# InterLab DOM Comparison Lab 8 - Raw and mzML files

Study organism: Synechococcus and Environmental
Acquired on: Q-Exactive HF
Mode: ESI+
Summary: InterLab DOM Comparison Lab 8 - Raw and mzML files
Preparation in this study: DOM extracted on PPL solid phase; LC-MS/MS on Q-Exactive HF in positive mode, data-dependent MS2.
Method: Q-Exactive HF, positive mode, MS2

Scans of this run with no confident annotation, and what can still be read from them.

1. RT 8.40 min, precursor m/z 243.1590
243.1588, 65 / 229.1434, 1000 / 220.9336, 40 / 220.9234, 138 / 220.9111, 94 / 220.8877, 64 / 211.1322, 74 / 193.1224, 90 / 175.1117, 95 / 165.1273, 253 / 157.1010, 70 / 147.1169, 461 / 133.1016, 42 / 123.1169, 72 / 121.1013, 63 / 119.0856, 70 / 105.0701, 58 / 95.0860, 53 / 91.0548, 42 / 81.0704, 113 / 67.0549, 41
Tentatively the lipid FA 12:2;O2 methyl ester (C13H22O4, [M+H]+).
Assigned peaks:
  67.0549 = C5H7+
  81.0704 = C6H9+
  91.0548 = C7H7+
  95.0860 = C7H11+
  105.0701 = C8H9+
  119.0856 = C9H11+
  121.1013 = C9H13+
  123.1169 = C9H15+
  133.1016 = C10H13+
  147.1169 = C11H15+ (loss of C2H8O4)
  157.1010 = C12H13+ (loss of CH10O4)
  165.1273 = C11H17O+ (loss of C2H6O3)
  175.1117 = C12H15O+ (loss of CH8O3)
  193.1224 = C12H17O2+ (loss of CH6O2)
  229.1434 = C12H21O4+ (loss of CH2)
  243.1588 = C13H23O4+ precursor

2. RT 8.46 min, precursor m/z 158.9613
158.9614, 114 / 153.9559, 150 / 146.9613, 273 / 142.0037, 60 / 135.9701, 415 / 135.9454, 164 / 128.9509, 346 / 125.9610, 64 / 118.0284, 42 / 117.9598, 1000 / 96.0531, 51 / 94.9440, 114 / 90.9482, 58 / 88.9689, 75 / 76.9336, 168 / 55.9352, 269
Reads as inorganic or metal-containing ion.

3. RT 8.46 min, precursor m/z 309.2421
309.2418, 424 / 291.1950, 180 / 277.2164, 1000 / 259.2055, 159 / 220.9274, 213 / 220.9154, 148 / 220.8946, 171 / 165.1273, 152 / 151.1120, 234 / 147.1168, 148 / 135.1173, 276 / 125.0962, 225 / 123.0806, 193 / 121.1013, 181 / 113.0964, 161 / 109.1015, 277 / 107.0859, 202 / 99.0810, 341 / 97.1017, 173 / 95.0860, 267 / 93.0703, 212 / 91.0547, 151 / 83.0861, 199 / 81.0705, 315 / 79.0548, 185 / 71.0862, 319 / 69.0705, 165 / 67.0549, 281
Tentatively the lipid FA 18:3;O methyl ester (C19H32O3, [M+H]+).
Assigned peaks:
  67.0549 = C5H7+
  69.0705 = C5H9+
  71.0862 = C5H11+
  79.0548 = C6H7+
  81.0705 = C6H9+
  83.0861 = C6H11+
  91.0547 = C7H7+
  93.0703 = C7H9+
  95.0860 = C7H11+
  97.1017 = C7H13+
  99.0810 = C6H11O+
  107.0859 = C8H11+
  109.1015 = C8H13+
  113.0964 = C7H13O+
  121.1013 = C9H13+
  123.0806 = C8H11O+
  125.0962 = C8H13O+
  135.1173 = C10H15+
  147.1168 = C11H15+
  151.1120 = C10H15O+
  165.1273 = C11H17O+
  259.2055 = C18H27O+ (loss of CH6O2)
  277.2164 = C18H29O2+ (loss of CH4O)
  309.2418 = C19H33O3+ precursor

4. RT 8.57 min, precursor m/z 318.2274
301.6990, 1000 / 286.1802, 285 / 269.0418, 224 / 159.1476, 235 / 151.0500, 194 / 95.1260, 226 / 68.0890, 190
Ion formula C16H32NO5+; adduct and structure open. This scan alone may not settle the call.

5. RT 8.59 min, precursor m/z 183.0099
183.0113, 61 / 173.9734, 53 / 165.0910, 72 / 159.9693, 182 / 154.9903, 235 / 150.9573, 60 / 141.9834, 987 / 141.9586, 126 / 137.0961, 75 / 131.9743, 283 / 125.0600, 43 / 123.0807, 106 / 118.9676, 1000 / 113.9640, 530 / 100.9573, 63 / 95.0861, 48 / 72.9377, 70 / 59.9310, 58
Reads as inorganic or metal-containing ion.

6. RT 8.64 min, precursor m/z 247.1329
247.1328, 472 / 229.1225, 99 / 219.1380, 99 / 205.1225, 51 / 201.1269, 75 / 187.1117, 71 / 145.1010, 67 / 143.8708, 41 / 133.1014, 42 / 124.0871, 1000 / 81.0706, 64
Tentative composition C15H19O3+.

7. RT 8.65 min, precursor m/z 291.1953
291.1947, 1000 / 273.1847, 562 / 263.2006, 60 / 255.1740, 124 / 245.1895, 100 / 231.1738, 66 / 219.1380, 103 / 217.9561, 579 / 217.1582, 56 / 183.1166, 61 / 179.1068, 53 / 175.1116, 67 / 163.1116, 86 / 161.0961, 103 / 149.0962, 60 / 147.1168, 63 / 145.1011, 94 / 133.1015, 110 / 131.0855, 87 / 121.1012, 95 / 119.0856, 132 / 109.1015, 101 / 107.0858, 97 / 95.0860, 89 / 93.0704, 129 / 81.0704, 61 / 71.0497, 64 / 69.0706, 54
Ion formula C18H27O3+; adduct and structure open.
Assigned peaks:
  69.0706 = C5H9+
  71.0497 = C4H7O+
  81.0704 = C6H9+
  93.0704 = C7H9+
  95.0860 = C7H11+
  107.0858 = C8H11+
  109.1015 = C8H13+
  119.0856 = C9H11+
  121.1012 = C9H13+
  131.0855 = C10H11+
  133.1015 = C10H13+
  145.1011 = C11H13+
  147.1168 = C11H15+
  149.0962 = C10H13O+
  161.0961 = C11H13O+
  163.1116 = C11H15O+
  175.1116 = C12H15O+
  179.1068 = C11H15O2+
  217.1582 = C15H21O+ (loss of C3H6O2)
  219.1380 = C14H19O2+ (loss of C4H8O)
  231.1738 = C16H23O+ (loss of C2H4O2)
  245.1895 = C17H25O+ (loss of CH2O2)
  255.1740 = C18H23O+ (loss of 2 H2O)
  263.2006 = C17H27O2+ (loss of CO)
  273.1847 = C18H25O2+ (loss of H2O)
  291.1947 = C18H27O3+ precursor

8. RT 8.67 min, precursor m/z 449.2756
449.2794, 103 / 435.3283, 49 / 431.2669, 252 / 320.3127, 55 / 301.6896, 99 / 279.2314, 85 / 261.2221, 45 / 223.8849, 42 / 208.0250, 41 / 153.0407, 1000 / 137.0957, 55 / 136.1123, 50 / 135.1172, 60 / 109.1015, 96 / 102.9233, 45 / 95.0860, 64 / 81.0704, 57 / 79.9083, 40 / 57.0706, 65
Tentative formulas, best first: C23H37N4O5+, score 0.66. Top candidate: [M+H]+ of C23H36N4O5. If C23H37N4O5+: peaks explained: 431.2669 C23H35N4O4+, 261.2221 C18H29O+, 208.0250 C9H6NO5+, 153.0407 C5H5N4O2+, 137.0957 C9H13O+, 136.1123 C9H14N+, 135.1172 C10H15+, 109.1015 C8H13+, 95.0860 C7H11+, 81.0704 C6H9+, 57.0706 C4H9+. Neutral losses: H2O to 431.2669.

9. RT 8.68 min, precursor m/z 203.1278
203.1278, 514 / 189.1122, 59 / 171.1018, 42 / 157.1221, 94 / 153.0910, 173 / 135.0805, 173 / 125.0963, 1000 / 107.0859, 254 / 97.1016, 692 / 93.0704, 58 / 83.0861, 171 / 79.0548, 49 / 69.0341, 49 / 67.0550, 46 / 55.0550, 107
[M+H]+ of C10H18O4; a weak lead is COC(=O)CCCCCCCC(=O)O or something close to it.
Possible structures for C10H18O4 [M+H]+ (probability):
  COC(=O)CCCCCCCC(=O)O, p=39%
  Sebacic acid, O=C(O)CCCCCCCCC(=O)O, p=9%
  not listed, p=52%
Assigned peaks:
  55.0550 = C4H7+
  67.0550 = C5H7+
  69.0341 = C4H5O+
  79.0548 = C6H7+
  83.0861 = C6H11+
  93.0704 = C7H9+
  97.1016 = C7H13+
  107.0859 = C8H11+ (loss of C2H8O4)
  125.0963 = C8H13O+ (loss of C2H6O3)
  135.0805 = C9H11O+ (loss of CH8O3)
  153.0910 = C9H13O2+ (loss of CH6O2)
  157.1221 = C9H17O2+ (loss of CH2O2)
  171.1018 = C9H15O3+ (loss of CH4O)
  189.1122 = C9H17O4+ (loss of CH2)
  203.1278 = C10H19O4+ precursor

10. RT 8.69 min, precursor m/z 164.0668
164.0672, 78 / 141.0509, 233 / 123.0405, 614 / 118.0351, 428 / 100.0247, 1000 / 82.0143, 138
Reads as magnesium adduct ion (MgC6H10N3O+).

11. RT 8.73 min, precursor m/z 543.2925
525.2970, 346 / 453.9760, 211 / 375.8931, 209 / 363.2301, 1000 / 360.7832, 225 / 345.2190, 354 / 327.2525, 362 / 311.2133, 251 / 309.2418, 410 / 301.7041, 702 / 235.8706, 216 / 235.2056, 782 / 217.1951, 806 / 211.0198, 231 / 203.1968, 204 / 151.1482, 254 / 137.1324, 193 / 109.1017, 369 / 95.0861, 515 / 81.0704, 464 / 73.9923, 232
Neutral losses: C6H12O6 to 363.2301. By mass alone: 151.1482 C11H19+, 137.1324 C10H17+, 109.1017 C8H13+, 95.0861 C7H11+, 81.0704 C6H9+.

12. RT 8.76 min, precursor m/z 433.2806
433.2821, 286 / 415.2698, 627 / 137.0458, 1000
Tentative composition C23H37N4O4+.
Assigned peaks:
  137.0458 = C5H5N4O+
  433.2821 = C23H37N4O4+ precursor

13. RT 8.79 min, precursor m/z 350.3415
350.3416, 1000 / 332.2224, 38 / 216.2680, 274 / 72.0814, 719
Tentative composition C23H44NO+. This scan alone may not settle the call.
Assigned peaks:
  72.0814 = C4H10N+
  350.3416 = C23H44NO+ precursor

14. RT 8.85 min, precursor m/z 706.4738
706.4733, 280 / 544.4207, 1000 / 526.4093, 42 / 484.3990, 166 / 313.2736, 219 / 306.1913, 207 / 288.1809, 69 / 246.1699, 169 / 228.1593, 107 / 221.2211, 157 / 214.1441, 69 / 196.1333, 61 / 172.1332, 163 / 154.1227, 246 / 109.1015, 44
Likely formula C36H67NO12 ([M+H]+, ion C36H68NO12+).
Assigned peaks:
  109.1015 = C8H13+
  154.1227 = C9H16NO+
  172.1332 = C9H18NO2+
  196.1333 = C11H18NO2+
  214.1441 = C11H20NO3+
  228.1593 = C12H22NO3+
  246.1699 = C12H24NO4+
  288.1809 = C14H26NO5+
  306.1913 = C14H28NO6+
  313.2736 = C19H37O3+
  484.3990 = C28H54NO5+
  544.4207 = C30H58NO7+
  706.4733 = C36H68NO12+ precursor

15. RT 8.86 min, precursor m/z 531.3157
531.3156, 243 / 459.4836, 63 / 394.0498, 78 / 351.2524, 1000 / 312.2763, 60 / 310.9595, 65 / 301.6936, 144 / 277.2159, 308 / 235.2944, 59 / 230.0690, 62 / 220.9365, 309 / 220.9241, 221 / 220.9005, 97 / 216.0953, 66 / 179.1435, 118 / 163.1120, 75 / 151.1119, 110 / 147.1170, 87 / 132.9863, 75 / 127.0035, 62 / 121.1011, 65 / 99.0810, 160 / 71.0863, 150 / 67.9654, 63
Tentative composition C27H47O10+.

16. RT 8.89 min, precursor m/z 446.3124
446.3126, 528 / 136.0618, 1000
Tentative composition C24H40N5O3+.
Possible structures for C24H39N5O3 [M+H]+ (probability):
  COC(=O)CCCCCCCCCCCCCCCCC(=O)Nc1ncnc2nc[nH]c12 (in silico), p=11%
  not listed, p=89%
Assigned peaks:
  136.0618 = C5H6N5+
  446.3126 = C24H40N5O3+ precursor

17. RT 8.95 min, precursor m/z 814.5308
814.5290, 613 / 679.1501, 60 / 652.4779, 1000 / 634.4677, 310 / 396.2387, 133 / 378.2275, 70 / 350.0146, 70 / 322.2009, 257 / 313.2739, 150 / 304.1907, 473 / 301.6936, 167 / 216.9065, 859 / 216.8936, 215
Tentative composition C43H76NO13+.
Assigned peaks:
  304.1907 = C18H26NO3+
  313.2739 = C19H37O3+
  322.2009 = C18H28NO4+
  378.2275 = C21H32NO5+
  396.2387 = C21H34NO6+
  634.4677 = C37H64NO7+
  652.4779 = C37H66NO8+
  814.5290 = C43H76NO13+ precursor

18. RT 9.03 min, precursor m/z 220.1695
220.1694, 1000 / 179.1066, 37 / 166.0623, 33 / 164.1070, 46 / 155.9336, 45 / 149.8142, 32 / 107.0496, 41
Tentative composition C14H22NO+.

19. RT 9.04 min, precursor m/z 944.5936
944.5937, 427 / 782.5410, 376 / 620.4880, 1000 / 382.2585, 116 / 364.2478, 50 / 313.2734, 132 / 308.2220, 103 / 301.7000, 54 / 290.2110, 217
Neutral losses: C6H10O5 to 782.5410, C12H20O10 to 620.4880.
